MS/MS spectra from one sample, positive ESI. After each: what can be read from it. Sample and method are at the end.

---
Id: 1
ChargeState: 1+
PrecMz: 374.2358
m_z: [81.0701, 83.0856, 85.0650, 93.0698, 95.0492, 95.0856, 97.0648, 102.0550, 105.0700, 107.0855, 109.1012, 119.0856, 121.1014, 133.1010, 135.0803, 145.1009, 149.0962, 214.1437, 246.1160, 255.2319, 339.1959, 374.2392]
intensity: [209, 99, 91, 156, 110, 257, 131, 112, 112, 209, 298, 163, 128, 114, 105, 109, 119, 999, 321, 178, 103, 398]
Peaks explained: 246.1160 C11H20NO3S+, 214.1437 C11H20NO3+, 109.1012 C8H13+, 95.0856 C7H11+. Best ion formula, uncertain: C19H36NO4S+. Retention 594 s.

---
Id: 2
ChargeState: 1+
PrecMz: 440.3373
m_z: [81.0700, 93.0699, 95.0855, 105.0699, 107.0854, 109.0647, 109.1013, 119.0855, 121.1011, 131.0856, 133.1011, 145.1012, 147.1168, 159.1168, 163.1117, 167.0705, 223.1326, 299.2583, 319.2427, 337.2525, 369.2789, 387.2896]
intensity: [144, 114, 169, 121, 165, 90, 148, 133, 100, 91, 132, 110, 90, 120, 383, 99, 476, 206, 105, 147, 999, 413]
Peaks explained: 387.2896 C25H39O3+, 369.2789 C25H37O2+, 223.1326 C13H19O3+, 163.1117 C11H15O+. Likely Cholic Acid, Methyl Ester, COC(=O)CCC(C)C1CCC2C3C(O)CC4CC(O)CCC4(C)C3CC(O)C12C or a close isomer (C25H42O5, [M+NH4]+). Retention 595 s.

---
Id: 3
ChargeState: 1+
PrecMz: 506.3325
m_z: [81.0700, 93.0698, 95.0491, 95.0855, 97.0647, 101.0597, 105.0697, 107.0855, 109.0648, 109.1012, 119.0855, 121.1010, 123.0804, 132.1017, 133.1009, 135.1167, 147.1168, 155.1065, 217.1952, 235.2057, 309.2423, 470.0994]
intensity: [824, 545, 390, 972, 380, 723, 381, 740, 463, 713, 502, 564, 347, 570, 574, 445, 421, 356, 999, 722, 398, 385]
Main product ions: 235.2057 C16H27O+, 217.1952 C16H25+, 107.0855 C8H11+, 101.0597 C5H9O2+, 95.0855 C7H11+, 81.0700 C6H9+. Best ion formula, uncertain: C25H48NO9+. Retention 596 s.

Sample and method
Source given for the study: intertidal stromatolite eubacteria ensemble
Acquired on: Q Exactive
Preparation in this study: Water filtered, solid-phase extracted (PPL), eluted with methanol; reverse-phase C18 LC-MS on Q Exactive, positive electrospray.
This injection: site: S9; method: C18 reverse phase, positive ESI, Q Exactive; setting: marine water; material: pool water (dissolved organic matter)
Data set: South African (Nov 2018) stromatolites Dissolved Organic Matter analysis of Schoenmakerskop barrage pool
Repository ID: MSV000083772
